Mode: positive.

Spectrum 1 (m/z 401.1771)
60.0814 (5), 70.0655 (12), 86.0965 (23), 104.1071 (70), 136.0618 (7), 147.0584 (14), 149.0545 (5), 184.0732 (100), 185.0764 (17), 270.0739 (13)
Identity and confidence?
By mass alone: 136.0618 C5H6N5+, 104.1071 C5H14NO+, 86.0965 C5H12N+, 70.0655 C4H8N+, 60.0814 C3H10N+. Often a marker: 104.1071 (choline); isomers are possible. Candidate ion formulas, none certain: C15H33N2O6S2+ (score 0.09, explains 75%). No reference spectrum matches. RT = 29 s

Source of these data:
Species: Mus musculus
Acquired on: Q Exactive
Sample metadata: sex: female; material: kidney; method: C18 reverse phase, positive ESI, Q Exactive; extract: methanol-water (1:1)
Title: ABX 3D Mouse Plates 17-21
Tags: Antibiotics, mouse models
